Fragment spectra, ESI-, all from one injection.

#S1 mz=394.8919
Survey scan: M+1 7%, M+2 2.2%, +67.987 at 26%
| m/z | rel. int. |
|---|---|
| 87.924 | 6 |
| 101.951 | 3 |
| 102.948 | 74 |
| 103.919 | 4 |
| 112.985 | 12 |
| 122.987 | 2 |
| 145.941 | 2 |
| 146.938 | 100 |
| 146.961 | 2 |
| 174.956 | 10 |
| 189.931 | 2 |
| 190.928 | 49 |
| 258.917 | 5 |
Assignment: Likely inorganic or metal-containing ion. RT = 44 s CE 30.

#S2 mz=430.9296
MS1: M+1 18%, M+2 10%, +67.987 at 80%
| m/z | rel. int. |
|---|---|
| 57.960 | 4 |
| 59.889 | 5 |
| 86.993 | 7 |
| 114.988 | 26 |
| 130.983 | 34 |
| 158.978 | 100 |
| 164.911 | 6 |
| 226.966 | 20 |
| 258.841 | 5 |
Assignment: Likely inorganic or metal-containing ion. RT = 45 s CE 30.

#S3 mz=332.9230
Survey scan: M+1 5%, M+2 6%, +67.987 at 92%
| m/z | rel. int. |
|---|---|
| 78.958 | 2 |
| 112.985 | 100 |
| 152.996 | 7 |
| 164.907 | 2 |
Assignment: Likely inorganic or metal-containing ion. RT = 46 s CE 30.

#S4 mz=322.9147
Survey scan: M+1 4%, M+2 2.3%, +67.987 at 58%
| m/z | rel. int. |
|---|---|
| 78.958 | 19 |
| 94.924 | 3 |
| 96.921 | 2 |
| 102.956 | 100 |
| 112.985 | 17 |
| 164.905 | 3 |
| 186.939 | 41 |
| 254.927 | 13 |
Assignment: Likely inorganic or metal-containing ion. RT = 47 s CE 30.

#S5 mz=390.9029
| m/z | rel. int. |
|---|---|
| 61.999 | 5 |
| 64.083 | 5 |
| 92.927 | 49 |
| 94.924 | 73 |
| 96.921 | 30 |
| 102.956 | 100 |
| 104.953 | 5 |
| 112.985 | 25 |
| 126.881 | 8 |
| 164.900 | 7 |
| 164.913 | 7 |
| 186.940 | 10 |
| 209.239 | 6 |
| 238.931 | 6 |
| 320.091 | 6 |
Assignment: Likely inorganic or metal-containing ion. The spectrum may be mixed. RT = 47 s CE 30.

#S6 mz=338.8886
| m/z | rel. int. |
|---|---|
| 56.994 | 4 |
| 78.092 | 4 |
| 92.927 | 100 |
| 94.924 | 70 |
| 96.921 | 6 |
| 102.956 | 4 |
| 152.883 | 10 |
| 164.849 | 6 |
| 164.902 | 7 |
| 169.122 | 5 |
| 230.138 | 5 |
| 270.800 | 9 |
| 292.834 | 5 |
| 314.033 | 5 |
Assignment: Likely inorganic or metal-containing ion. The spectrum may be mixed. RT = 48 s CE 30.

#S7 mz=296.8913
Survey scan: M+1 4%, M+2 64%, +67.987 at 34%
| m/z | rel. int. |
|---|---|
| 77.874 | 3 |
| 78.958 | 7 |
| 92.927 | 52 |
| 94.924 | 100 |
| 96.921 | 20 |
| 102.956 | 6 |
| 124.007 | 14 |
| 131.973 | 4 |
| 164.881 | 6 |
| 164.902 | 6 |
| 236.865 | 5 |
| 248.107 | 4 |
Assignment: Likely inorganic or metal-containing ion. RT = 48 s CE 30.

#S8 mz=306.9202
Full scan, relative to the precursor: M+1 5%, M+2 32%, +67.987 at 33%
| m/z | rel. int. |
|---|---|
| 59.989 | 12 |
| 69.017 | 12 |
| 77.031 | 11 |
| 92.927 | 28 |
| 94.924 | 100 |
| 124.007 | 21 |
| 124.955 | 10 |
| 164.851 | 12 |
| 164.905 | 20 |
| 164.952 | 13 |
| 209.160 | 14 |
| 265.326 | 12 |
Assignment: Likely inorganic or metal-containing ion. This scan alone may not settle the call. RT = 48 s CE 30.

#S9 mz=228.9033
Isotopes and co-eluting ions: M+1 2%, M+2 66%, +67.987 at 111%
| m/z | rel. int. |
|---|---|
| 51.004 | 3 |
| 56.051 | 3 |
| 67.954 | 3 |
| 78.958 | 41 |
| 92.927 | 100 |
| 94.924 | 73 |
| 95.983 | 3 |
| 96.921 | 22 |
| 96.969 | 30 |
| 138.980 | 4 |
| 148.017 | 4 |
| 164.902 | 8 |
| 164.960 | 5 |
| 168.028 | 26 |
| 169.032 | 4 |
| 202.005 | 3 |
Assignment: Likely inorganic or metal-containing ion. RT = 48 s CE 30.

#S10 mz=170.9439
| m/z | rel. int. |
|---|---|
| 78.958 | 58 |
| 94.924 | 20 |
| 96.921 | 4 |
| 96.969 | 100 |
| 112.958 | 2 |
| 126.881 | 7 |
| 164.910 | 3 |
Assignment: Likely inorganic or metal-containing ion. RT = 49 s CE 30.

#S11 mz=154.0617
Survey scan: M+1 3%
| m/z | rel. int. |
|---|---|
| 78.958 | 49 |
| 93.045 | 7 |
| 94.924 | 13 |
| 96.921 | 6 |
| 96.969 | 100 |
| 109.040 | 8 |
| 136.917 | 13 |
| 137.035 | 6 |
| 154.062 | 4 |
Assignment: No formula scored well. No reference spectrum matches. RT = 49 s CE 30.

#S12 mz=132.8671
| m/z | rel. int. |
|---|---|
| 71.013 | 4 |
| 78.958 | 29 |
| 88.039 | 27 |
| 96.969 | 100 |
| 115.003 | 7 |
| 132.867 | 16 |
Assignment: No formula scored well. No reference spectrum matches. The spectrum may be mixed. RT = 49 s CE 30.

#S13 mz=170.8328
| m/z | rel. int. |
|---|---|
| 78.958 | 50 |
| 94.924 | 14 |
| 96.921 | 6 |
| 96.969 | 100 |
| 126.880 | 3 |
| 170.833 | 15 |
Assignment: Likely inorganic or metal-containing ion. The spectrum may be mixed. RT = 50 s CE 30.

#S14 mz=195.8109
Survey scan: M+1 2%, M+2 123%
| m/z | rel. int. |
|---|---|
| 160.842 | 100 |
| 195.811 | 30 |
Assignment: Likely inorganic or metal-containing ion. RT = 50 s CE 30.

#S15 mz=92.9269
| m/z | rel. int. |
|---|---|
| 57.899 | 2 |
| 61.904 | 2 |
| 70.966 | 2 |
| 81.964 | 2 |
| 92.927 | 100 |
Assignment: Likely inorganic or metal-containing ion. RT = 50 s CE 30.

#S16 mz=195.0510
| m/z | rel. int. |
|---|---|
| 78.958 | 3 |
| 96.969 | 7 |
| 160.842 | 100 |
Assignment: Best ion formula, uncertain: C6H11O7-. Some main peaks are unassigned, so the spectrum may be mixed. The spectrum may be mixed. RT = 51 s CE 30.

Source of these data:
Species: Homo sapiens
Mass spectrometer: Thermo Q Exactive Orbitrap
Preparation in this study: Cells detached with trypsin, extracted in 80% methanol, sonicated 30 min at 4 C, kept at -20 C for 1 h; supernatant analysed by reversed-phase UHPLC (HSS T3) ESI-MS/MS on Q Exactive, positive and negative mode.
Time: 24 h
Strain: T24 bladder cancer cell line
Method: negative mode, reversed phase
Treatment: normoxia (control)
Material: cultured cells
Study: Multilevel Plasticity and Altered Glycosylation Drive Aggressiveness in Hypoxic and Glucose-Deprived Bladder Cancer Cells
